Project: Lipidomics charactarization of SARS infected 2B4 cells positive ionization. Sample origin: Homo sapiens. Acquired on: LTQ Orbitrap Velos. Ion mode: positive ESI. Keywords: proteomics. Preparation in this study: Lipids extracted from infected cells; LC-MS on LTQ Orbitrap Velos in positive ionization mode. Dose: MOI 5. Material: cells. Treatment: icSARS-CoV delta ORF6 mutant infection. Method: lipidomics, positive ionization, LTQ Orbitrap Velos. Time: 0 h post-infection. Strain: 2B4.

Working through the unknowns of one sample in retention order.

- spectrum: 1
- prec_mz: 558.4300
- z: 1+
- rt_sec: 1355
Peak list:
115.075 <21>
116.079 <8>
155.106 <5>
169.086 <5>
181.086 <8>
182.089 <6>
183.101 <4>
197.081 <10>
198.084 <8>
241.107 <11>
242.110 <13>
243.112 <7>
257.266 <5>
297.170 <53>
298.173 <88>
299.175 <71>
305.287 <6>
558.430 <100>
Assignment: Fragments with one fitting formula: 155.106 C9H15O2+, 115.075 C6H11O2+. Formula: undetermined. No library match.

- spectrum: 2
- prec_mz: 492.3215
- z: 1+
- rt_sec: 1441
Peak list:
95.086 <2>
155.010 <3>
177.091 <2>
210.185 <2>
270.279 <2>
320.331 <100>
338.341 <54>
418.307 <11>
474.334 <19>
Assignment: Ranked ion formulas (unconfirmed): C28H47NO4P+ (75% of fragment height). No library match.

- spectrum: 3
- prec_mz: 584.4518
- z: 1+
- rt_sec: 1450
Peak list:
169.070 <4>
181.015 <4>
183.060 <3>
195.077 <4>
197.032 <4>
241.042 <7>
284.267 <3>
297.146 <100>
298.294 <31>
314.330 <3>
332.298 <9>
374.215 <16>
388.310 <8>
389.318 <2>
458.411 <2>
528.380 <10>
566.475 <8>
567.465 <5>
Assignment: Best ion formula, uncertain: C33H62NO7+. A better scan would help confirm this.

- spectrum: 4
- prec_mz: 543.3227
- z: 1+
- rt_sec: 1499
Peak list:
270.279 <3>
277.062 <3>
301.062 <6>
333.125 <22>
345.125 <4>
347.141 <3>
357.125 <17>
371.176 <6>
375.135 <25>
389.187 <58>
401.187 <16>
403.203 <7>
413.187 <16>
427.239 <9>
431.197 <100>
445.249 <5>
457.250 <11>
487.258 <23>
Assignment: Ranked ion formulas (unconfirmed): C32H48O5P+ (97% of fragment height). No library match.

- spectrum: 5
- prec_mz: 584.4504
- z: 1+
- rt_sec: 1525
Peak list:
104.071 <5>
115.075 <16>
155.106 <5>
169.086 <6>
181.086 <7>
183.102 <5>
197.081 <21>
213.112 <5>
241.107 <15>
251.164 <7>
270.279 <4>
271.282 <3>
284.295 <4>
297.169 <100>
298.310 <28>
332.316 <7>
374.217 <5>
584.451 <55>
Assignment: Best ion formula, uncertain: C33H62NO7+. Confidence 0.89.
Peak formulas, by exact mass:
m/z 104.071 C4H10NO2+
m/z 115.075 C6H11O2+
m/z 155.106 C9H15O2+
m/z 169.086 C9H13O3+
m/z 181.086 C10H13O3+
m/z 183.102 C10H15O3+
m/z 197.081 C10H13O4+
m/z 213.112 C11H17O4+
m/z 241.107 C12H17O5+
m/z 251.164 C15H23O3+
m/z 284.295 C18H38NO+
m/z 297.169 C16H25O5+
m/z 298.310 C19H40NO+
m/z 332.316 C19H42NO3+
m/z 374.217 C18H32NO7+
m/z 584.451 precursor

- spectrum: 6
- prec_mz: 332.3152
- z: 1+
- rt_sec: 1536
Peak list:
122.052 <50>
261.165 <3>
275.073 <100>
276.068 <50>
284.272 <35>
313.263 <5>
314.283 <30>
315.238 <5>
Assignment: Best ion formula, uncertain: C19H42NO3+. A better scan would help confirm this. Much of the strong signal is not assigned to this ion.

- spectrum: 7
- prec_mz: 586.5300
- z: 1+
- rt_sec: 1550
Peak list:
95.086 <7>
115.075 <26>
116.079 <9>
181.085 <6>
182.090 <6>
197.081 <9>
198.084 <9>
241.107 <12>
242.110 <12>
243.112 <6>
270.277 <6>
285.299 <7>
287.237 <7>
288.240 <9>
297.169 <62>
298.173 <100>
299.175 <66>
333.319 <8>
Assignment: Fragments with one fitting formula: 115.075 C6H11O2+, 95.086 C7H11+. Formula: undetermined. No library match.

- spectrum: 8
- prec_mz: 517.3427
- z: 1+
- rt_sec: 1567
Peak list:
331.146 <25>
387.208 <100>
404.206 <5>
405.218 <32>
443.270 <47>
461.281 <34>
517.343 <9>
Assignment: Losses from the precursor: C4H8 to 461.281. Ranked ion formulas (unconfirmed): C31H50O4P+ (88% of fragment height). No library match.

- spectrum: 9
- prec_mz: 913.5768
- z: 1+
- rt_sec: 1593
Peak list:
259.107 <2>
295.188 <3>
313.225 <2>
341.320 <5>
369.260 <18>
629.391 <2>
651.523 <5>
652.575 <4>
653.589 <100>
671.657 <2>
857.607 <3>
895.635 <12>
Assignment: Likely formula C49H85O13P ([M+H]+, ion C49H86O13P+). Likely class: Glycerophospholipids. A better scan would help confirm this. Confidence 0.88.
Peak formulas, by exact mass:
m/z 341.320 C25H41+
m/z 653.589 C44H77O3+

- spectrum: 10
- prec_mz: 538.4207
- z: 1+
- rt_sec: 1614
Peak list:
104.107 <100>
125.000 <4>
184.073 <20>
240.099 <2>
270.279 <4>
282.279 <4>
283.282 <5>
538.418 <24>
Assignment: Fragments with one fitting formula: 104.107 C5H14NO+. Often a marker: 104.107 (choline); isomers are possible. Ranked ion formulas (unconfirmed): C28H61NO6P+ (81% of fragment height). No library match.

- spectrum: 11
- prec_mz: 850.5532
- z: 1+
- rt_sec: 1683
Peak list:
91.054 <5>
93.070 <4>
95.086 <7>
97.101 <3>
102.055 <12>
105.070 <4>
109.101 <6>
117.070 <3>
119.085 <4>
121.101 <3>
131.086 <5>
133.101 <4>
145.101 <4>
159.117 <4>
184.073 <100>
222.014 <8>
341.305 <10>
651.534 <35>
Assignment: Fragments with one fitting formula: 109.101 C8H13+, 102.055 C4H8NO2+, 95.086 C7H11+. Formula: undetermined. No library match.

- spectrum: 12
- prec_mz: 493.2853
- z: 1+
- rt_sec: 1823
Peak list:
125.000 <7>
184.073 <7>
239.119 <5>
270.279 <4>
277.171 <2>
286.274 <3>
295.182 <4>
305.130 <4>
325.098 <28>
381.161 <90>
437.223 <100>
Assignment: Best ion formula, uncertain: C31H42O3P+. Confidence 0.51.
Peak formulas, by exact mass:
m/z 305.130 C17H22O3P+
m/z 325.098 C19H18O3P+
m/z 381.161 C23H26O3P+
m/z 437.223 C27H34O3P+ loss of C4H8

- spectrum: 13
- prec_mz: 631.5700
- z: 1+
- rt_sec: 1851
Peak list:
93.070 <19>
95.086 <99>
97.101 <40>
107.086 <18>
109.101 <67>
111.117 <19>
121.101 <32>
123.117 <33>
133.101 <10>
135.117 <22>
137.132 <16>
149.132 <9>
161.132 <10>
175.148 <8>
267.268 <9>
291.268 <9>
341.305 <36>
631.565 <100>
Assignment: Fragments with one fitting formula: 161.132 C12H17+, 149.132 C11H17+, 137.132 C10H17+, 135.117 C10H15+, 133.101 C10H13+, 123.117 C9H15+, 121.101 C9H13+, 111.117 C8H15+, 109.101 C8H13+, 107.086 C8H11+, 97.101 C7H13+, 95.086 C7H11+, 93.070 C7H9+. Formula: undetermined. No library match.

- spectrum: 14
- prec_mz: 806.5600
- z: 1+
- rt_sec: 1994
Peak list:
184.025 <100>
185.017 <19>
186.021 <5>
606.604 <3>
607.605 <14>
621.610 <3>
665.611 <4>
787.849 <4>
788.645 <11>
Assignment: A weak lead: PC 38:7, C46H78NO8P, [M+H]+. What was isolated is the M+2 isotope of that ion. Confidence 0.53.

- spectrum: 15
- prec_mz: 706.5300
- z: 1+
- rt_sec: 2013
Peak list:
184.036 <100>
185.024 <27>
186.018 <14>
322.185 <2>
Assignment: Ranked ion formulas (unconfirmed): C38H78NO6P2+ (94% of fragment height). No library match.
